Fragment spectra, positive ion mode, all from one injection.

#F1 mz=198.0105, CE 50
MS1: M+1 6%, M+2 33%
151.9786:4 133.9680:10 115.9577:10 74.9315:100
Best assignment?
Reads as inorganic or metal-containing ion. RT = 828 s

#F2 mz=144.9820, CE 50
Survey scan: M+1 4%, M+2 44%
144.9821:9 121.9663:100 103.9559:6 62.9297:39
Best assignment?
Reads as inorganic or metal-containing ion. RT = 834 s

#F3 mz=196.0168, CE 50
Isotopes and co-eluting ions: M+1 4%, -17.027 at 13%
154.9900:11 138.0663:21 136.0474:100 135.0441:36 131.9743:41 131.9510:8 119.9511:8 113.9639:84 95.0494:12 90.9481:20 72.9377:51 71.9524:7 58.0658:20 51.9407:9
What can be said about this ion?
Reads as inorganic or metal-containing ion. RT = 825 s

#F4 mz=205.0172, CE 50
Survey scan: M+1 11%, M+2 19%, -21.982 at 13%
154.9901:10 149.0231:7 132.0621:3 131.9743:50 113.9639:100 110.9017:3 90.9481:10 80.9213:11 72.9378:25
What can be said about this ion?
Reads as inorganic or metal-containing ion. RT = 822 s

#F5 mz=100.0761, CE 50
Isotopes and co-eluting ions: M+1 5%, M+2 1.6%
100.0761:100[C5H10NO+ precursor] 83.0861:6 71.0498:1[C4H7O+ (CH3N lost)] 69.0341:2[C4H5O+ (CH5N lost)] 58.0294:2[C2H4NO+ (C3H6 lost)] 57.0454:1 55.0550:2[C4H7+ (CH3NO lost)]
Which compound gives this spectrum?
Ion formula probably C5H10NO+. RT = 816 s

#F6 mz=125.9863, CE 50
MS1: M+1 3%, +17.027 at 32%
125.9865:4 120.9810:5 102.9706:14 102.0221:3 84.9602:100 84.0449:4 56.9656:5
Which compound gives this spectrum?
Reads as calcium adduct ion (CaC3H4NO2+). RT = 849 s

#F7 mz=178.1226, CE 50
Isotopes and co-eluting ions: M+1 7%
178.1227:37[C11H16NO+ precursor] 160.0758:5 150.0267:4 149.0525:4 149.0234:44 121.0287:7 119.0493:100[C8H7O+ (C3H9N lost)] 118.8448:3 117.8845:3 115.9398:3 113.0494:4 91.0547:45[C7H7+ (C4H9NO lost)] 88.0220:16 58.0659:35[C3H8N+]
What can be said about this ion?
Ion formula probably C11H16NO+. This spectrum alone may not be enough to confirm it. RT = 826 s.
Possible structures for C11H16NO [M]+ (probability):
  trimethyl(phenacyl)azanium, C[N+](C)(C)CC(=O)c1ccccc1: 28%
  (2-formylphenyl)methyl-trimethylazanium, C[N+](C)(C)Cc1ccccc1C=O: 17%
  (3-formylphenyl)methyl-trimethylazanium, C[N+](C)(C)Cc1cccc(C=O)c1: 5%
  [(E)-2-(4-hydroxyphenyl)ethenyl]-trimethylazanium, C[N+](C)(C)C=Cc1ccc(O)cc1: 4%
  something else: 46%

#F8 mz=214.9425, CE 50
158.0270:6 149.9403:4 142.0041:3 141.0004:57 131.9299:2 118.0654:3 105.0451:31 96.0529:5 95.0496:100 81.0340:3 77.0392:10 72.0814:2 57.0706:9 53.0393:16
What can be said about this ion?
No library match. Formula: undetermined. The spectrum may be mixed. RT = 841 s

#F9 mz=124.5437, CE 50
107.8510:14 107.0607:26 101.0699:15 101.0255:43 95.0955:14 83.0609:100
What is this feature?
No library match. Formula: undetermined. The spectrum may be mixed. RT = 830 s

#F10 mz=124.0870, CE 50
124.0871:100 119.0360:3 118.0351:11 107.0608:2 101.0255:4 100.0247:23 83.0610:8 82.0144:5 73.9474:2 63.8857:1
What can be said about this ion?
The ion is C6H10N3+. The spectrum may be mixed. RT = 826 s

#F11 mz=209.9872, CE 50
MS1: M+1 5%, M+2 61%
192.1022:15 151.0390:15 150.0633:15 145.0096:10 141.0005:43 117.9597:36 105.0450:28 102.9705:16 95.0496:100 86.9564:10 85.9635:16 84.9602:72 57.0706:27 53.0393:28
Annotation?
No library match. Formula: undetermined. RT = 831 s

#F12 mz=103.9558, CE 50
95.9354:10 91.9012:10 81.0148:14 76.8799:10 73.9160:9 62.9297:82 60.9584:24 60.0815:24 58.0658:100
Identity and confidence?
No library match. Formula: undetermined. The spectrum may be mixed. RT = 845 s

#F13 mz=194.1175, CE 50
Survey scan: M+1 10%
194.1175:23[C11H16NO2+ precursor] 176.0705:2 135.0440:100[C8H7O2+ (C3H9N lost)] 107.0495:6[C7H7O+ (C4H9NO lost)] 58.0658:22[C3H8N+]
Best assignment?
Tentatively (4-carboxyphenyl)methyl-trimethylazanium, C[N+](C)(C)Cc1ccc(C(=O)O)cc1 (C11H16NO2, [M]+). RT = 820 s.
Possible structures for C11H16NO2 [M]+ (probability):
  (4-carboxyphenyl)methyl-trimethylazanium, C[N+](C)(C)Cc1ccc(C(=O)O)cc1: 58%
  (3-carboxyphenyl)methyl-trimethylazanium, C[N+](C)(C)Cc1cccc(C(=O)O)c1: 6%
  something else: 36%

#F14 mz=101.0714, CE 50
101.0714:5[C4H9N2O+ precursor] 83.0861:38 69.0341:12 60.0451:6[C2H6NO+ (C2H3N lost)] 59.0611:100[C2H7N2+ (C2H2O lost)] 58.0295:23[C2H4NO+ (C2H5N lost)] 55.0549:11
Which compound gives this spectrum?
Ion C4H9N2O+, likely [M+H]+ of C4H8N2O; structure open. Likely class: Carboxylic acids and derivatives. RT = 813 s.
Possible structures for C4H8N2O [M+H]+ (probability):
  CC(=O)N(C)C=N (in silico): 20%
  something else: 80%

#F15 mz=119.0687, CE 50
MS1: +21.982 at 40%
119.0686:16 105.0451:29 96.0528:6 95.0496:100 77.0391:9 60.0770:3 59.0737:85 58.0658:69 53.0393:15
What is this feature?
The ion is C8H8N+. The selected precursor is its M+1 isotope peak. RT = 830 s

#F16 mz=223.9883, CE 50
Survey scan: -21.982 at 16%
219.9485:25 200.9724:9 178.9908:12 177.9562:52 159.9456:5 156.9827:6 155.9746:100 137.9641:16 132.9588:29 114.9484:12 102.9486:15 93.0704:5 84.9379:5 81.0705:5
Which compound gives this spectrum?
Reads as inorganic or metal-containing ion. RT = 824 s

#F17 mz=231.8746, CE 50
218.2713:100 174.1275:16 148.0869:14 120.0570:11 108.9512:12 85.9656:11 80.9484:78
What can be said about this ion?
Reads as inorganic or metal-containing ion. This scan alone may not settle the call. RT = 814 s

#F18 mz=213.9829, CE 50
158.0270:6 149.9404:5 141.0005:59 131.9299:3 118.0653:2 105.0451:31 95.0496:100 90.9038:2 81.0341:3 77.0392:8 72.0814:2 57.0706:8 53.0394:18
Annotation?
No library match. Formula: undetermined. The spectrum may be mixed. RT = 814 s

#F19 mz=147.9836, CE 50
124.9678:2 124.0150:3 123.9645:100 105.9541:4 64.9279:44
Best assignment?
Reads as inorganic or metal-containing ion. RT = 821 s

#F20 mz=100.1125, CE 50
100.1125:47[C6H14N+ precursor] 98.0605:10 83.0861:100[C6H11+ (NH3 lost)] 82.0657:14 69.0341:27 58.0658:10[C3H8N+ (C3H6 lost)] 58.0294:32 55.0550:27[C4H7+ (C2H7N lost)]
What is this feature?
Likely Cyclohexylamine, NC1CCCCC1 (C6H13N, [M+H]+). The spectrum may be mixed. RT = 834 s.
Possible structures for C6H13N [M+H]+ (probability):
  Cyclohexylamine, NC1CCCCC1: 81%
  something else: 19%

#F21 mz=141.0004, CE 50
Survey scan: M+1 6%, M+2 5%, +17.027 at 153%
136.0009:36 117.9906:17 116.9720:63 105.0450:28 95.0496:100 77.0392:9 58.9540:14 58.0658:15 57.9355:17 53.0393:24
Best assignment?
The ion is C6H5O2S+. Much of the strong signal is not assigned to this ion. RT = 847 s

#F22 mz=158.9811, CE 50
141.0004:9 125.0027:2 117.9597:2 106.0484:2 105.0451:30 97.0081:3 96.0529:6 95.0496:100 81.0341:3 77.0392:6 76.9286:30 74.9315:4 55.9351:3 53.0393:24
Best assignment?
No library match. Formula: undetermined. RT = 823 s

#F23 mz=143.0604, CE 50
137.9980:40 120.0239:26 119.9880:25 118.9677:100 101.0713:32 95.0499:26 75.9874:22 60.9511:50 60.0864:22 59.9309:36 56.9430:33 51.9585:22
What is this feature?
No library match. Formula: undetermined. The spectrum may be mixed. RT = 815 s

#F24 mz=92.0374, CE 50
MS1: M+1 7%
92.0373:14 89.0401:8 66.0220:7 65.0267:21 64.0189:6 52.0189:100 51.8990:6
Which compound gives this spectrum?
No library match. Formula: undetermined. Precursor loses HCN to 65.0267. RT = 850 s

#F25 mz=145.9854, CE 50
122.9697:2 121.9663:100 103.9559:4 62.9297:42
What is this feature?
Reads as inorganic or metal-containing ion. RT = 821 s

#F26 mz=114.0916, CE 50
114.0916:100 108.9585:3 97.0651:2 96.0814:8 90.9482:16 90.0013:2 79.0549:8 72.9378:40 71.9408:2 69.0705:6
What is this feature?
Ion formula probably C6H12NO+. The spectrum may be mixed. RT = 822 s

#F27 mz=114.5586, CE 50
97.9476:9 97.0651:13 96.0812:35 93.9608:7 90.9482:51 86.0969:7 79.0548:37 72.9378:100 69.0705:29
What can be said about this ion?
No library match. Formula: undetermined. The spectrum may be mixed. RT = 848 s

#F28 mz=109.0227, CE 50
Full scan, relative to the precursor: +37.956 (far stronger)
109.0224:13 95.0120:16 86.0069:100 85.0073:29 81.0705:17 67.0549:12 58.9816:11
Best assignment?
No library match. Formula: undetermined. RT = 851 s

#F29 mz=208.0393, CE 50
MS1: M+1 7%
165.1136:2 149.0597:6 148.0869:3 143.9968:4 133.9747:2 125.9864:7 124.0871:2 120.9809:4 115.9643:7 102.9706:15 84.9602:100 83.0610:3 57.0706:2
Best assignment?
Reads as calcium adduct ion (CaC7H10N3O2+). RT = 836 s

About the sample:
Mass spectrometer: Thermo Q Exactive HF hybrid Orbitrap
Run type: pooled QC
Sample: material: Phytoplankton
Study: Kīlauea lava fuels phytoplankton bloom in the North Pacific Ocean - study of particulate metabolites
